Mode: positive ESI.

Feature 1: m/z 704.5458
m=95.0862;h=7.9 C7H11+
m=107.0848;h=6.0 C8H11+
m=111.0441;h=7.1 C6H7O2+
m=121.1009;h=4.1
m=125.0607;h=5.2
m=135.0804;h=4.7 C9H11O+
m=135.1187;h=6.8
m=153.1298;h=4.9
m=159.1174;h=4.0
m=163.1119;h=9.0 C11H15O+
m=179.1433;h=7.3 C12H19O+
m=181.1228;h=100.0 C11H17O2+
m=182.1270;h=17.5
m=189.0913;h=4.3 C12H13O2+
m=189.1647;h=5.9
m=205.1225;h=10.3 C13H17O2+
m=217.0822;h=5.5
m=229.1193;h=6.6
m=241.1587;h=4.3 C17H21O+
m=307.1916;h=4.0 C18H27O4+
m=317.1742;h=10.8 C19H25O4+
m=335.1848;h=8.8 C19H27O5+
m=345.1698;h=5.6 C20H25O5+
m=371.3331;h=4.7
m=417.3380;h=5.9 C27H45O3+
m=553.4581;h=4.1
m=701.5156;h=4.5
m=702.5686;h=6.3
Identity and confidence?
Ion formula probably C42H74NO7+. Estimated probability 0.57. tR 9.2 min.

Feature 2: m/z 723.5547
m=137.0589;h=17.6 C8H9O2+
m=147.1177;h=6.4
m=149.0952;h=6.4 C10H13O+
m=165.0905;h=100.0 C10H13O2+
m=166.0959;h=10.1
m=177.1616;h=4.6
m=189.0920;h=5.5
m=189.1619;h=4.8
m=191.1080;h=4.8
m=199.1092;h=11.7
m=203.1069;h=15.9 C13H15O2+
m=203.1767;h=7.2
m=205.1229;h=5.1 C13H17O2+
m=217.1203;h=5.8
m=229.1214;h=5.5 C15H17O2+
m=231.1756;h=8.4
m=249.1842;h=8.4 C16H25O2+
m=277.1801;h=40.0 C17H25O3+
m=295.1899;h=6.0 C17H27O4+
m=353.2493;h=5.2
m=411.3652;h=5.1
m=427.3539;h=6.1
m=429.3710;h=5.5 C29H49O2+
m=435.3311;h=5.2
m=453.3391;h=6.3
m=687.5419;h=4.7
m=705.5427;h=9.7 C46H73O5+ (loss of H2O)
m=706.5538;h=7.4
Identity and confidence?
Ion formula probably C46H75O6+. Estimated probability 0.60. tR 9.2 min.

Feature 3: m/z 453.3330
m=121.1038;h=5.0
m=135.1217;h=11.8
m=164.1516;h=4.7
m=171.0830;h=6.6
m=173.1322;h=6.9 C13H17+
m=175.1542;h=5.0
m=187.0368;h=100.0 C9H8NaO3+
m=189.0468;h=8.4
m=189.1613;h=10.7
m=195.1208;h=4.5
m=201.1746;h=6.1
m=203.1426;h=9.4 C14H19O+
m=229.1204;h=5.8 C13H18NaO2+
m=233.1173;h=4.7 C14H17O3+
m=233.1539;h=8.4 C15H21O2+
m=241.1985;h=5.5
m=253.1952;h=6.2 C19H25+
m=273.1895;h=4.7
m=311.2150;h=4.6
m=324.3683;h=5.0
m=432.3745;h=5.2
m=451.3534;h=5.8
m=453.3318;h=8.2 C28H46NaO3+ precursor
What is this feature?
Ion formula probably C28H46NaO3+. This ion alone may not settle the call. Estimated probability 0.77. tR 9.3 min.

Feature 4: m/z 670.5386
m=123.1169;h=9.3 C9H15+
m=149.0952;h=8.7 C10H13O+
m=175.1118;h=9.1 C12H15O+
m=189.1658;h=16.3
m=201.1287;h=9.4
m=203.1784;h=9.3 C15H23+
m=207.1376;h=8.6 C13H19O2+
m=219.1716;h=8.5
m=229.1196;h=9.0
m=339.2698;h=22.7
m=383.3281;h=13.5
m=393.3165;h=18.1 C28H41O+
m=407.3296;h=46.3 C29H43O+
m=408.3402;h=15.6 C29H44O+•
m=409.3503;h=11.0
m=411.3289;h=44.7
m=412.3263;h=10.6
m=417.3132;h=9.5
m=423.3598;h=9.1 C30H47O+
m=435.3270;h=46.1
m=436.3298;h=13.6
m=437.3337;h=8.3
m=453.3363;h=100.0 C30H45O3+
m=454.3442;h=24.2 C30H46O3+•
m=455.3439;h=9.1
m=471.3466;h=58.7 C30H47O4+
m=472.3492;h=26.9
m=668.5745;h=8.6
Which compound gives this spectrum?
Ion formula probably C42H72NO5+. Estimated probability 0.81. tR 9.3 min.
Structure candidates for C42H68O5 [M+NH4]+, most likely first: CCCCCCCCCCCC(=O)OC1CCC2(C)C(CCC3(C)C2C(=O)C=C2C4CC(C)(C(=O)O)CCC4(C)CCC23C)C1(C)C: 0.20 | not listed: 0.80

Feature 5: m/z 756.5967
m=109.1063;h=8.4
m=119.0863;h=7.9 C9H11+
m=121.1027;h=6.9
m=139.1141;h=6.4
m=171.1144;h=8.3
m=181.1227;h=8.1 C11H17O2+
m=184.0738;h=10.2 C9H12O4+•
m=203.1787;h=8.4 C15H23+
m=207.1025;h=6.8 C12H15O3+
m=217.1219;h=6.6 C14H17O2+
m=233.1543;h=8.2 C15H21O2+
m=247.2436;h=6.9
m=259.2411;h=17.4 C19H31+
m=276.2682;h=100.0 C19H34N+
m=277.2574;h=9.3
m=277.2765;h=13.1
m=278.2756;h=7.2
m=294.2817;h=17.6
m=300.2860;h=22.4
m=301.2943;h=6.9
m=396.3491;h=14.6
m=411.3620;h=14.7 C29H47O+
m=412.3591;h=13.2 C28H46NO+
m=421.3426;h=12.8
m=558.5234;h=21.7 C37H68NO2+
m=559.5324;h=10.4 C37H69NO2+•
m=576.5386;h=8.7
m=738.5891;h=8.9 C43H80NO8+ (loss of H2O)
Identity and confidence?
Likely formula C43H81NO9 ([M+H]+, ion C43H82NO9+). Estimated probability 0.79. tR 9.3 min.

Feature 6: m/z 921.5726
m=551.2585;h=3.9
m=565.2443;h=7.1 C33H33N4O5+
m=583.2580;h=7.5
m=591.2625;h=13.0 C35H35N4O5+
m=592.2637;h=8.5 C32H38N3O8+
m=593.2483;h=14.0
m=605.2338;h=4.4
m=606.2436;h=5.8
m=607.2633;h=6.3
m=609.2690;h=11.1 C35H37N4O6+
m=624.2493;h=5.0
m=625.2659;h=100.0 C35H37N4O7+
m=626.2670;h=37.9
m=627.2707;h=8.0
m=642.2684;h=15.1 C35H38N4O8+•
m=643.2761;h=60.1 C35H39N4O8+
m=644.2787;h=22.2
m=645.2801;h=4.4
m=851.5073;h=4.2
m=852.5105;h=5.6 C51H70N3O8+ (loss of C4H7N)
m=883.5356;h=10.2
m=884.5327;h=6.1
m=901.5469;h=19.5
m=902.5599;h=11.1
m=903.5615;h=14.6 C55H75N4O7+ (loss of H2O)
m=904.5648;h=6.3
m=919.5595;h=18.0
m=921.5681;h=29.6 C55H77N4O8+ precursor
Identity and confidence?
Ion formula probably C55H77N4O8+. This ion alone may not settle the call. Estimated probability 0.61. tR 9.4 min.

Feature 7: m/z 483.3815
m=107.0865;h=8.1
m=109.1007;h=32.3 C8H13+
m=121.1020;h=27.1
m=123.1159;h=20.3 C9H15+
m=135.1172;h=11.8
m=137.1334;h=9.4
m=149.0969;h=100.0 C10H13O+
m=149.1331;h=29.7 C11H17+
m=150.1004;h=23.0
m=150.1378;h=11.6
m=151.1126;h=21.4 C10H15O+
m=159.1161;h=8.1 C12H15+
m=161.1323;h=15.6 C12H17+
m=163.1487;h=27.7 C12H19+
m=177.1290;h=15.6
m=187.1455;h=19.1
m=189.1685;h=10.5
m=203.1487;h=10.2
m=205.1593;h=49.6 C14H21O+
m=205.1937;h=17.8
m=217.0486;h=96.4
m=217.1661;h=8.0
m=218.0519;h=13.4
m=219.2104;h=36.6 C16H27+
m=220.1793;h=8.6
m=235.0616;h=34.9
m=423.3617;h=34.7 C30H47O+ (loss of C2H4O2)
m=424.3642;h=24.7
What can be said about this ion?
Ion formula probably C32H51O3+. This scan alone may not settle the call. Estimated probability 0.89. tR 9.4 min.

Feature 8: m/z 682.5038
m=95.0850;h=7.5 C7H11+
m=125.0587;h=17.3 C7H9O2+
m=133.0861;h=10.9
m=177.1144;h=5.9
m=191.1789;h=6.5 C14H23+
m=193.0495;h=27.3 C10H9O4+
m=195.0675;h=16.6 C13H9NO+•
m=207.0631;h=16.6
m=217.0874;h=9.1
m=219.0653;h=7.0 C12H11O4+
m=221.1562;h=6.0
m=233.0797;h=16.7 C13H13O4+
m=235.0969;h=31.8 C13H15O4+
m=243.1031;h=7.0
m=249.1174;h=5.7
m=261.1108;h=9.3 C15H17O4+
m=264.2697;h=20.1 C18H34N+
m=265.2527;h=5.7 C18H33O+
m=282.2799;h=31.7 C18H36NO+
m=300.2904;h=15.8 C18H38NO2+
m=327.2027;h=11.4 C17H29NO5+•
m=411.3609;h=62.4 C29H47O+
m=412.3683;h=18.5 C29H48O+•
m=439.3220;h=12.5 C29H43O3+
m=457.3317;h=100.0 C29H45O4+
m=458.3342;h=27.0
m=637.4457;h=6.6 C40H61O6+ (loss of C2H7N)
m=666.6340;h=16.4
What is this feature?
Ion formula probably C42H68NO6+. This scan alone may not settle the call. Estimated probability 0.75. tR 9.5 min.

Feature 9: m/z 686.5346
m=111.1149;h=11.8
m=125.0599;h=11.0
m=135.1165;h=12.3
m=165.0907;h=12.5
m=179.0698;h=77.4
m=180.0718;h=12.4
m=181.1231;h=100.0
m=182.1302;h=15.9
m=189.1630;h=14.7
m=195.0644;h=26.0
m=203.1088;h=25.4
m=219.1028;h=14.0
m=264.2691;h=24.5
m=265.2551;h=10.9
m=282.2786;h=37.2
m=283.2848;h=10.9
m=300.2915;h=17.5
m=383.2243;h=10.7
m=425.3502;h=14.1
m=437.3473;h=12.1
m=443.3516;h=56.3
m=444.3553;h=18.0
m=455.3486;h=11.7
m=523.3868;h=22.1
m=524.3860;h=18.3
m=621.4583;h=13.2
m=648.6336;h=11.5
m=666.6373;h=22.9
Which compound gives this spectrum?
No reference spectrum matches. Formula: undetermined. Fragments with one fitting formula: 125.0599 C7H9O2+. tR 9.5 min.

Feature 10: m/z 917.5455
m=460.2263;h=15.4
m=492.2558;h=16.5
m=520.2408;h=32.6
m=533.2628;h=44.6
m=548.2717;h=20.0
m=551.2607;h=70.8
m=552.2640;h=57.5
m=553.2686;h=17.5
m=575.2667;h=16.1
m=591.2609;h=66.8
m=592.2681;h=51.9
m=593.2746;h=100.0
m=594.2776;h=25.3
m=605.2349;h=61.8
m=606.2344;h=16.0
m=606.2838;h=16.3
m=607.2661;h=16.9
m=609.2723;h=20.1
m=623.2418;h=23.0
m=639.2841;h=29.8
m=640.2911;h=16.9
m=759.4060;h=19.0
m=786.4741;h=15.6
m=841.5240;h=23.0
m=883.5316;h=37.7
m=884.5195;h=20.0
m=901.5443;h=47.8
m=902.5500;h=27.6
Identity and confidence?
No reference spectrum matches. Formula: undetermined. tR 9.5 min.

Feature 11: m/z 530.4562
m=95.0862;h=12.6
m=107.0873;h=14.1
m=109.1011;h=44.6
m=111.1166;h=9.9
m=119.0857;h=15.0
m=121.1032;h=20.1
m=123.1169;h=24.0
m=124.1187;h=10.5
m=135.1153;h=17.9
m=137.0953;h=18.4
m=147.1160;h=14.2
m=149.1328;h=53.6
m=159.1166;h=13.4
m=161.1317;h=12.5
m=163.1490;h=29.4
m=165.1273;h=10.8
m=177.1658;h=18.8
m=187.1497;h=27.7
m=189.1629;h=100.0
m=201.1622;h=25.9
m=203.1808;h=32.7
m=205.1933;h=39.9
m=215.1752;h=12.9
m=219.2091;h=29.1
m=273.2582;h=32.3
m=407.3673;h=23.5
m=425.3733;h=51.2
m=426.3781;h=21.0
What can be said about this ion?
Likely formula C34H56O3 ([M+NH4]+, ion C34H60NO3+). tR 9.6 min.

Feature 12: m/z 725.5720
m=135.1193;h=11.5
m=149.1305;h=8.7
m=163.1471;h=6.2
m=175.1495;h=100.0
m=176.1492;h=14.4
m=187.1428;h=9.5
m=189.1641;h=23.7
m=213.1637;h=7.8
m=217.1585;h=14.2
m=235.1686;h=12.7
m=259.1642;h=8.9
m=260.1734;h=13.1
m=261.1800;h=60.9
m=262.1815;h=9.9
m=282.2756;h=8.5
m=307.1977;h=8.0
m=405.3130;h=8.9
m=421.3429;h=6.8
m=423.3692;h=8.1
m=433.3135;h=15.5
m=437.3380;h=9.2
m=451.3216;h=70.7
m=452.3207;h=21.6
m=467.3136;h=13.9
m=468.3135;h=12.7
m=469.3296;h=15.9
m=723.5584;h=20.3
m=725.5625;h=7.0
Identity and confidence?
Ion formula probably C46H77O6+. This scan alone may not settle the call. tR 9.7 min.

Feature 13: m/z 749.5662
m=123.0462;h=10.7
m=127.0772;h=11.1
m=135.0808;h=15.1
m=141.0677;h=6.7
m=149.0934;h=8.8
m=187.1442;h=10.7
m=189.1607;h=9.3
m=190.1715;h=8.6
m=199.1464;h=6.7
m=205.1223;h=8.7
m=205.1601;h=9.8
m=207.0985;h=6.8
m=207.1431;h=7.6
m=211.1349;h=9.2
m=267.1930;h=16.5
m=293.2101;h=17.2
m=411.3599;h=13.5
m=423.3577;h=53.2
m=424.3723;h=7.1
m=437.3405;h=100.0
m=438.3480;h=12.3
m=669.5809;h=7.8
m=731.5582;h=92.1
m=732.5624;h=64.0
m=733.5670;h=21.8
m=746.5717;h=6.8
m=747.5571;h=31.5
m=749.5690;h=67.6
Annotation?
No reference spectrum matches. Formula: undetermined. Losses from the precursor: H2O to 731.5582. Fragments with one fitting formula: 135.0808 C9H11O+. tR 9.7 min.

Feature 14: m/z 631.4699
m=149.1303;h=2.9
m=459.3237;h=91.7 C30H44NaO2+
m=460.3243;h=28.5
m=461.3270;h=6.6
m=477.3351;h=3.9
m=629.4631;h=3.1
m=629.5089;h=3.1
m=631.4697;h=100.0 C40H64NaO4+ precursor
What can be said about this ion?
Ion formula probably C40H64NaO4+. Estimated probability 0.79. tR 9.8 min.

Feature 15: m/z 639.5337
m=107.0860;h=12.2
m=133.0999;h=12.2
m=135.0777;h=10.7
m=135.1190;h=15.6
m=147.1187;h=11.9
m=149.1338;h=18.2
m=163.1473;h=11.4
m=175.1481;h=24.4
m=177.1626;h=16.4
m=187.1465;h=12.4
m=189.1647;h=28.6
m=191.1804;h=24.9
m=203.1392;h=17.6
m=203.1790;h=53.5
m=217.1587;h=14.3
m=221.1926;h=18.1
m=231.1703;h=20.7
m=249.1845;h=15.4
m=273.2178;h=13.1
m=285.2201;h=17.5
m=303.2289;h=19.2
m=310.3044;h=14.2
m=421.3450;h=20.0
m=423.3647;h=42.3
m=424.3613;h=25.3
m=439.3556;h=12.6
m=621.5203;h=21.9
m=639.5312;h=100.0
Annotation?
Ion formula probably C42H71O4+. tR 9.8 min.

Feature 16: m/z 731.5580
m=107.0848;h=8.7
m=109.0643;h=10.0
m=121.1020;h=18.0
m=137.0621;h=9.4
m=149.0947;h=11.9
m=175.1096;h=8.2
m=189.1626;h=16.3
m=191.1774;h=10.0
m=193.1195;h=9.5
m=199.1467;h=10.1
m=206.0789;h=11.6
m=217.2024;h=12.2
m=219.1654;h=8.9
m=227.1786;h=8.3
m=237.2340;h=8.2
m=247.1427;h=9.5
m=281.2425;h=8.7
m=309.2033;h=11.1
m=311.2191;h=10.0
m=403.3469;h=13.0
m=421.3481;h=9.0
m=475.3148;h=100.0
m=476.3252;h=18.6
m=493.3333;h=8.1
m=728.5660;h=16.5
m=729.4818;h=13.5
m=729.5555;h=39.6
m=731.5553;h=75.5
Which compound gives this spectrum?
Ion formula C46H76NaO5+; adduct and structure open. This ion alone may not settle the call. tR 9.9 min.

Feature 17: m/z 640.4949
m=113.0955;h=5.2 C7H13O+
m=135.1145;h=9.8
m=163.1091;h=21.4
m=188.1313;h=6.0
m=205.0873;h=5.2
m=242.1345;h=5.2
m=281.1495;h=5.3
m=283.1664;h=5.4
m=285.1479;h=5.2 C18H21O3+
m=311.1657;h=11.8 C23H21N+•
m=313.1770;h=19.0
m=314.1820;h=7.1
m=339.1607;h=19.6
m=357.1705;h=6.3 C21H25O5+
m=495.3929;h=9.6
m=497.3945;h=6.8
m=509.4216;h=9.9 C31H57O5+
m=525.4323;h=7.1
m=526.4388;h=6.0 C38H56N+
m=539.3655;h=10.8
m=540.3698;h=9.7 C33H50NO5+
m=577.4585;h=11.9 C39H61O3+ (loss of CH5NO2)
m=579.4715;h=7.5
m=605.4543;h=100.0 C40H61O4+ (loss of H2O + NH3)
m=606.4622;h=21.5 C40H62O4+•
m=607.4794;h=6.0
m=623.4686;h=26.7 C40H63O5+ (loss of NH3)
m=624.4677;h=17.3
Best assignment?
Ion formula probably C40H66NO5+. This scan alone may not settle the call. Estimated probability 0.67. tR 10.1 min.

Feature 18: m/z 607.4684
m=107.0797;h=4.0
m=133.1032;h=6.0
m=140.0706;h=3.0
m=151.1121;h=3.1
m=161.1328;h=3.8
m=167.1037;h=3.1
m=169.1131;h=3.9
m=175.1494;h=29.4
m=189.1674;h=3.4
m=193.1571;h=4.1 C11H22NaO+
m=203.1792;h=3.1
m=210.0817;h=3.2
m=219.1739;h=3.9
m=223.1528;h=3.5
m=229.1616;h=3.3
m=299.2374;h=7.2 C21H31O+
m=313.2514;h=6.0
m=344.9760;h=3.8
m=399.3654;h=3.4
m=421.3474;h=12.6 C30H45O+
m=533.3302;h=3.1
m=589.4570;h=100.0 C38H62NaO3+ (loss of H2O)
m=590.4595;h=34.3
m=591.4708;h=4.4
m=605.5586;h=3.4
m=607.4696;h=28.6 C38H64NaO4+ precursor
Annotation?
Ion formula probably C38H64NaO4+. Estimated probability 0.57. tR 10.2 min.

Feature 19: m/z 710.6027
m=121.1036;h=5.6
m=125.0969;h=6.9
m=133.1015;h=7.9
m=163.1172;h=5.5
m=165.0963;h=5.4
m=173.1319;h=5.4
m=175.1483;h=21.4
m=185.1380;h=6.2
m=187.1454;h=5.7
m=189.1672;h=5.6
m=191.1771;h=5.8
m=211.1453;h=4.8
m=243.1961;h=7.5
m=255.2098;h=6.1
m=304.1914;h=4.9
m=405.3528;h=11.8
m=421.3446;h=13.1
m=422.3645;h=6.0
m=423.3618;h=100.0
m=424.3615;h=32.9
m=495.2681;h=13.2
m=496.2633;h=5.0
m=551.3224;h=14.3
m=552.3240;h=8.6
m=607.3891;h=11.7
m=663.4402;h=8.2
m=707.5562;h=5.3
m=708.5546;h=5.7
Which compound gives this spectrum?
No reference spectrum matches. Formula: undetermined. Fragments with one fitting formula: 173.1319 C13H17+. tR 10.3 min.

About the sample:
Organism or sample type: Atta texana
Instrument: maXis
Sample: setting: fungus garden layer D; method: C18 reversed phase LC, maXis Q-TOF, ESI positive; material: fungus garden; extract: dichloromethane-methanol (2:1)
Dataset: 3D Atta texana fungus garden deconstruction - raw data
